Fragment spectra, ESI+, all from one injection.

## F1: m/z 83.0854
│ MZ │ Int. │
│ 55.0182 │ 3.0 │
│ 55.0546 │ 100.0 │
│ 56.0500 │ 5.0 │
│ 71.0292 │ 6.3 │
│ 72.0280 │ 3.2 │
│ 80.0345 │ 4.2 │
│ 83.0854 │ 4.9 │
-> The ion is C6H11+. A better scan would help confirm this. Elutes at 291 s.
Structure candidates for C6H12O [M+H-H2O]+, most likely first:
- 3-Hexen-1-ol, CCC=CCCO, p=33%
- 1-hexen-3-ol, C=CC(O)CCC, p=7%
- Cyclohexanol, OC1CCCCC1, p=6%
- something else, p=54%
Annotated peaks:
- 55.0546 = C4H7+ (C2H4 lost)
- 83.0854 = precursor

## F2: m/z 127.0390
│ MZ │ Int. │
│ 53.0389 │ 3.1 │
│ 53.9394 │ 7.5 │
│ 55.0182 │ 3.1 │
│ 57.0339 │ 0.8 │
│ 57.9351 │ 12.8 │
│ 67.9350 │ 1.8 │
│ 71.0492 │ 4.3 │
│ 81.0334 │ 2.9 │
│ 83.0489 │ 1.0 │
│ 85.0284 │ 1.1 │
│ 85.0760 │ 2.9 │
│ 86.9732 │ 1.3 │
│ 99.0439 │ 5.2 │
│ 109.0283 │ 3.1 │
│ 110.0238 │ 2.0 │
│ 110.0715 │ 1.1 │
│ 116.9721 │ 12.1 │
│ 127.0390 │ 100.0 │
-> The ion is C6H7O3+. Elutes at 289 s.

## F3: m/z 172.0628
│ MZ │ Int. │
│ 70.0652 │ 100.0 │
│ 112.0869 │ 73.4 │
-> C7H11ClN3+; most likely C7H10ClN3 as [M+H]+. No structure assigned. Elutes at 241 s.
Structure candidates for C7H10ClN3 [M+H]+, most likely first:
- Crimidine, Cc1cc(N(C)C)nc(Cl)n1, p=14%
- something else, p=86%
Annotated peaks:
- 70.0652 = C4H8N+
- 112.0869 = C5H10N3+ (C2HCl lost)

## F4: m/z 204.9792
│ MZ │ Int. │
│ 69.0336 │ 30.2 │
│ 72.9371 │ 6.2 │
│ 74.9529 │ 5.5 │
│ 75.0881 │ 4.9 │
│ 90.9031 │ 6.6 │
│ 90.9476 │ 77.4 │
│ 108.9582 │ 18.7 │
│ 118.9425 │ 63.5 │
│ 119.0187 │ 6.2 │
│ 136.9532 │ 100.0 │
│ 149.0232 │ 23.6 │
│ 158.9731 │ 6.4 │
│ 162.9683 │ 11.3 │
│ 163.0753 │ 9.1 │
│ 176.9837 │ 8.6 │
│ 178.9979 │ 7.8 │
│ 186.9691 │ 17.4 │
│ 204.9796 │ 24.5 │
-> Reads as inorganic or metal-containing ion. Elutes at 270 s.

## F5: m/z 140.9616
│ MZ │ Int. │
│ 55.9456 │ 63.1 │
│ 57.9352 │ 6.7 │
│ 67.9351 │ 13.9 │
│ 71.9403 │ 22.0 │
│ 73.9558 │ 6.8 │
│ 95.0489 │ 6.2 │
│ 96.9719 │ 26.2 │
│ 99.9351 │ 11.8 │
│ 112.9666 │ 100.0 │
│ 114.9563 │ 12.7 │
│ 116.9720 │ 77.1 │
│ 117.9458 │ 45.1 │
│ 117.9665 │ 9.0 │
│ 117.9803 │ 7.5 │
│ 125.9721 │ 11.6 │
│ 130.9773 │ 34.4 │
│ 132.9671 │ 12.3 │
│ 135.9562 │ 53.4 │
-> Reads as inorganic or metal-containing ion. Elutes at 352 s.

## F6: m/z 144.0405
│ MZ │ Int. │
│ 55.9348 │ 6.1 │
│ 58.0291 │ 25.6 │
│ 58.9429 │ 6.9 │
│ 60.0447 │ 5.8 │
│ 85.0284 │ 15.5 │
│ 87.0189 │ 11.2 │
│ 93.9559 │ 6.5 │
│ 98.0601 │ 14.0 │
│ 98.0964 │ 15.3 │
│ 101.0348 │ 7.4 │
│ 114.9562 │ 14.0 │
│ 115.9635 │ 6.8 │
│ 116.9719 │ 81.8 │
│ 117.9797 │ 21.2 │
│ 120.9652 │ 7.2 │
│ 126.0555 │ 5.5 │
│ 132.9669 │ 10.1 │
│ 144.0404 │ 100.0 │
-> C4H6N3O3+; most likely C4H5N3O3 as [M+H]+. No structure assigned. Elutes at 289 s.

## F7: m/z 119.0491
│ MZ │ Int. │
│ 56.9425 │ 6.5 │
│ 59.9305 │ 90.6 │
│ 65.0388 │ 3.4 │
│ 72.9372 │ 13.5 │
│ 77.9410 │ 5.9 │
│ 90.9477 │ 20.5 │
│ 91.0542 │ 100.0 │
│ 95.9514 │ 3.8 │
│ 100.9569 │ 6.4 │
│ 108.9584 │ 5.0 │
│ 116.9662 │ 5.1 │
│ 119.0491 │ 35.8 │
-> The ion is C8H7O+. Possibly formed in the source. Elutes at 287 s.

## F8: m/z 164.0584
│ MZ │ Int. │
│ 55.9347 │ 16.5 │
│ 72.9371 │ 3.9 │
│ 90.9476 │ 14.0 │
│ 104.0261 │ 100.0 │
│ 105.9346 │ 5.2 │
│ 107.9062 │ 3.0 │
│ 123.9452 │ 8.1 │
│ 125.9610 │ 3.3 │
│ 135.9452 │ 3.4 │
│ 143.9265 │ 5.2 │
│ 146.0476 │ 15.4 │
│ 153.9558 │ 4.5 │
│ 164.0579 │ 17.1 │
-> Neutral losses: H2O to 146.0476. Formula candidates: C5H11ClN3O+, score 0.09. Elutes at 317 s.

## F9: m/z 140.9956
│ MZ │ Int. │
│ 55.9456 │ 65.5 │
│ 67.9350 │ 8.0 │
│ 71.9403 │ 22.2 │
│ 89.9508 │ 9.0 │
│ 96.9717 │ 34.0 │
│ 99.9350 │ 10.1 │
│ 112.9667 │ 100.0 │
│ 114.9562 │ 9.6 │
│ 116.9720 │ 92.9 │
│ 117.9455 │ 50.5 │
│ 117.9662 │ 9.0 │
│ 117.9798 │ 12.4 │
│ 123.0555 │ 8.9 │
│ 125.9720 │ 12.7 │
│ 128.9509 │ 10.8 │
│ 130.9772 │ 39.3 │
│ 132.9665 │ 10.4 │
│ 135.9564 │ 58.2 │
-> Reads as inorganic or metal-containing ion. Elutes at 356 s.

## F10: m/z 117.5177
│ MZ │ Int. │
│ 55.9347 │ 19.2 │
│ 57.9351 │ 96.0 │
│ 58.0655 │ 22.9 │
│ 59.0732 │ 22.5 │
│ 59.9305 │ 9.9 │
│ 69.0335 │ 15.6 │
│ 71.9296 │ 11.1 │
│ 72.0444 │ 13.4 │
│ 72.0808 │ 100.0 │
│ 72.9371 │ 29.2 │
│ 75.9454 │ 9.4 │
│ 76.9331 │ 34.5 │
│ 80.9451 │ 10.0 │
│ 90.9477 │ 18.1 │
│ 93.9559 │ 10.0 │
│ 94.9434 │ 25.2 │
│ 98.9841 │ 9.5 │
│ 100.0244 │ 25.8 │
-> Not annotated. Elutes at 242 s.

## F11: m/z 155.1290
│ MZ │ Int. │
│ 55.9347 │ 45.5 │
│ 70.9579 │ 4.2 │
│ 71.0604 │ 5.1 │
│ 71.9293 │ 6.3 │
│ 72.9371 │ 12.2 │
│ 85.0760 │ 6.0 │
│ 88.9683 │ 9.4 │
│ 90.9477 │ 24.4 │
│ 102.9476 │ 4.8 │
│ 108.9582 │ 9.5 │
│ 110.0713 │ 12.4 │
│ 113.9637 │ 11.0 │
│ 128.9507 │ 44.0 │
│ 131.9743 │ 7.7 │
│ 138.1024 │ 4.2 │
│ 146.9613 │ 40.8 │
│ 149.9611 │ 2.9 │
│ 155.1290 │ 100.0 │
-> Tentative composition C7H15N4+. Some main peaks are unassigned, so the spectrum may be mixed. Elutes at 257 s.

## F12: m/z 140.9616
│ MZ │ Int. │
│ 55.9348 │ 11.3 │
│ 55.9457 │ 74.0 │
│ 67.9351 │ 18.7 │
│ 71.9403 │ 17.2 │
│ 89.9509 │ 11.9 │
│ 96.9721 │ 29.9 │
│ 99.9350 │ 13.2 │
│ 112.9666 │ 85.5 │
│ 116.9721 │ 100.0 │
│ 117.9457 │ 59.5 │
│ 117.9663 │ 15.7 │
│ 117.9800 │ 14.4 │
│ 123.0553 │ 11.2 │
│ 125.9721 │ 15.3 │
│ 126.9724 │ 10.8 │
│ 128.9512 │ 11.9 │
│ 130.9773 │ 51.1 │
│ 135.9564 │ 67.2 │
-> Reads as inorganic or metal-containing ion. Elutes at 285 s.

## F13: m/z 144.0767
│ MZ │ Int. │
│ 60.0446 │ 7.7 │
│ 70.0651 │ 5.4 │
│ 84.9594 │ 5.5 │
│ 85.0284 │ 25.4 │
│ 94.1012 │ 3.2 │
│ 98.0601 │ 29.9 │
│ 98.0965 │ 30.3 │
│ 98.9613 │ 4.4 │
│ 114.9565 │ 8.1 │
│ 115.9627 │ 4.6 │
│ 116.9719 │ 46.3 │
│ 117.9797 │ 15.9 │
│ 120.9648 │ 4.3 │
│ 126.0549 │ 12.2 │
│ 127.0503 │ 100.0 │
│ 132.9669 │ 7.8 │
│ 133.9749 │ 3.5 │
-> The ion is C5H10N3O2+. Elutes at 317 s.

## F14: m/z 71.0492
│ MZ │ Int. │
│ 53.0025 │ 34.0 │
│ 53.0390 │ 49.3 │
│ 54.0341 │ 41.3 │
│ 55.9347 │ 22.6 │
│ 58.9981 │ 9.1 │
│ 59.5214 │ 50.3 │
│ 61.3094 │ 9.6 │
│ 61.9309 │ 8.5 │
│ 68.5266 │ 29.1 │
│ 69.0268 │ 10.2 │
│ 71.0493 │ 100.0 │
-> Tentative composition C4H7O+. A better scan would help confirm this. Elutes at 304 s.

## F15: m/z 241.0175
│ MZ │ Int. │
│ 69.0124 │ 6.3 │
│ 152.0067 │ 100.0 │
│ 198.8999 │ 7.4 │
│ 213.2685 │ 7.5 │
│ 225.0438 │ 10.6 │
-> C5H6N4NaO6+; most likely C5H6N4O6 as [M+Na]+. No structure assigned. Class: Carboxylic acids and derivatives. This ion alone may not settle the call. Elutes at 229 s.
Annotated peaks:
- 152.0067 = C3H3N3NaO3+ (C2H3NO3 lost)

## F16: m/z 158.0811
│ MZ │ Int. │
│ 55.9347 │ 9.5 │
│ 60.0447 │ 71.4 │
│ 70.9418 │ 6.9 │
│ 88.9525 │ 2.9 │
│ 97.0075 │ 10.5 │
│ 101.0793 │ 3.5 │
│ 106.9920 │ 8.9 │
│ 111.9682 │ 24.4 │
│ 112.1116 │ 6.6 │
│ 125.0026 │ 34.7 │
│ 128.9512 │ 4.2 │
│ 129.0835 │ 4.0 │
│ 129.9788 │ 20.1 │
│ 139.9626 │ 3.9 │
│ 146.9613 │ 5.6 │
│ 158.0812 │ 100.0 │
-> Tentative composition C7H12NO3+. Elutes at 349 s.

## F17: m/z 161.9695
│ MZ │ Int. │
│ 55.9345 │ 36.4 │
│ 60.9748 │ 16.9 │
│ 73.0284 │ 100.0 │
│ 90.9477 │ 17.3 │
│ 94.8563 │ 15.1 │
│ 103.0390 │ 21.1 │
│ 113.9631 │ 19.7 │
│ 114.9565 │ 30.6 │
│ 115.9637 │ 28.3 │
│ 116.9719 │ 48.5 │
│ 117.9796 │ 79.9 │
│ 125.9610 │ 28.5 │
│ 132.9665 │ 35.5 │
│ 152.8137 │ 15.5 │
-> Reads as inorganic or metal-containing ion. Elutes at 238 s.

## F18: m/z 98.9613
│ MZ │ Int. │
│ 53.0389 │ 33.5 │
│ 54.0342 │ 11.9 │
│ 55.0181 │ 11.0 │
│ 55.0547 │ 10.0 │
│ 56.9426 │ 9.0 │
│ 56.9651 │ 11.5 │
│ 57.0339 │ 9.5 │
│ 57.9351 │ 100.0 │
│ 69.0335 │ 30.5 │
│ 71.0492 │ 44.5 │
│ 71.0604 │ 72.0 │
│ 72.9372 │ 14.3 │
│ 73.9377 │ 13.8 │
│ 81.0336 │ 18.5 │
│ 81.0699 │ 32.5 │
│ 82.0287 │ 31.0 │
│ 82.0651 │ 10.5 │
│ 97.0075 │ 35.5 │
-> Unknown. Elutes at 290 s.

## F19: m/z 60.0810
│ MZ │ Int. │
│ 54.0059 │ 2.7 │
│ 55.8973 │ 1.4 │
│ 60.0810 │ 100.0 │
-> Tentative composition C3H10N+. Possibly formed in the source. Elutes at 327 s.

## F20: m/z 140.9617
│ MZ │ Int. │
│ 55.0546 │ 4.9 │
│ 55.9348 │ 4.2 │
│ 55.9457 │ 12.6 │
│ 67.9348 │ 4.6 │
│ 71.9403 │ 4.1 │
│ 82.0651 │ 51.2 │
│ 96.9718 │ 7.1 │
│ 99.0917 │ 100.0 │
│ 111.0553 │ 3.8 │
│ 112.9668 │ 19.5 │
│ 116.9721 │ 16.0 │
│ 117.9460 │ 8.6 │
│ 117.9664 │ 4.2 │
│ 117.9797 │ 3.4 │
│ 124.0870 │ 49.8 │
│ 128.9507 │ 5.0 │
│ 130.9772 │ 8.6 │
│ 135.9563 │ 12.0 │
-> Reads as inorganic or metal-containing ion. Elutes at 230 s.

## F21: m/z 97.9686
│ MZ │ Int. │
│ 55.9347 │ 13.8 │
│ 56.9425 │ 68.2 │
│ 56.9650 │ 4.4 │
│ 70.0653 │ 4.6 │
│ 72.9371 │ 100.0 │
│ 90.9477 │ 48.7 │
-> Reads as inorganic or metal-containing ion. Elutes at 212 s.

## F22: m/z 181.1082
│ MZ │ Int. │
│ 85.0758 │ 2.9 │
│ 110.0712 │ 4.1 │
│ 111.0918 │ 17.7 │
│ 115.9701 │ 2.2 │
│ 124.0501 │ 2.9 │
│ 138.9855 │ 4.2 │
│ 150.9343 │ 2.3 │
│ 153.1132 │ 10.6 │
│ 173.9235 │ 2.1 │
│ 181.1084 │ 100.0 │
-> C8H13N4O+; most likely C8H12N4O as [M+H]+. No structure assigned. Elutes at 223 s.
Annotated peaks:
- 85.0758 = C4H9N2+ (C4H4N2O lost)
- 110.0712 = C5H8N3+ (C3H5NO lost)
- 111.0918 = C6H11N2+ (C2H2N2O lost)
- 124.0501 = C5H6N3O+ (C3H7N lost)
- 153.1132 = C7H13N4+ (CO lost)
- 181.1084 = precursor

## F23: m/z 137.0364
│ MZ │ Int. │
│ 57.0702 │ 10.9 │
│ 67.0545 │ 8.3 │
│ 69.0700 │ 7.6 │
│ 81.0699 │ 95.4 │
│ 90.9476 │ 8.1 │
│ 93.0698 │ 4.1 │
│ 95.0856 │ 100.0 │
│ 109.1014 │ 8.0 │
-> Neutral losses: HPO3 to 57.0702. Small ions: 69.0700 C5H9+, 57.0702 C4H9+. Elutes at 315 s.

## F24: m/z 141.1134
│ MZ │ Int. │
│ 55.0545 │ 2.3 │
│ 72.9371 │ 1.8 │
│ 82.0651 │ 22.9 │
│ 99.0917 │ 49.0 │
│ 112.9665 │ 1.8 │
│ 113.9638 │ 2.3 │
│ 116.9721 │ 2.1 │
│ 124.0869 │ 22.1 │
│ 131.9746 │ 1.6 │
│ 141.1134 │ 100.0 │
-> [M+H]+ of C6H12N4; best candidate, uncertain: 2-(4-cyanobutyl)guanidine, N#CCCCCN=C(N)N. Elutes at 226 s.
Structure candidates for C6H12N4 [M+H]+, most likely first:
- 2-(4-cyanobutyl)guanidine, N#CCCCCN=C(N)N, p=54%
- something else, p=46%
Annotated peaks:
- 55.0545 = C4H7+ (C2H6N4 lost)
- 82.0651 = C5H8N+ (CH5N3 lost)
- 99.0917 = C5H11N2+ (CH2N2 lost)
- 124.0869 = C6H10N3+ (NH3 lost)
- 141.1134 = precursor

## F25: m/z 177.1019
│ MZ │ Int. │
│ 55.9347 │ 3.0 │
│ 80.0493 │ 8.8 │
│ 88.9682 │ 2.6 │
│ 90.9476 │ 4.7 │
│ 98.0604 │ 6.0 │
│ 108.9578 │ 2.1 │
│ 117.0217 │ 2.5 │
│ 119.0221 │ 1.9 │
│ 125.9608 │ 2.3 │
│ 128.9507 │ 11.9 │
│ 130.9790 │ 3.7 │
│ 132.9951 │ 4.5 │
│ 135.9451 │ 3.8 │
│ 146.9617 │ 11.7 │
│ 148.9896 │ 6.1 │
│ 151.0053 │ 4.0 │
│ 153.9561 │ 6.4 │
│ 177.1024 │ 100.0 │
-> Tentative composition C10H13N2O+. Elutes at 333 s.

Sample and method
Species: Homo sapiens
Preparation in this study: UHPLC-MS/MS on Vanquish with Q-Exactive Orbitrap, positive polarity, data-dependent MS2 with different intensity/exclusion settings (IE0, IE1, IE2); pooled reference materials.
Sample metadata: method: LC-MS/MS positive, data-dependent MS2 setting IE1; material: plasma
Data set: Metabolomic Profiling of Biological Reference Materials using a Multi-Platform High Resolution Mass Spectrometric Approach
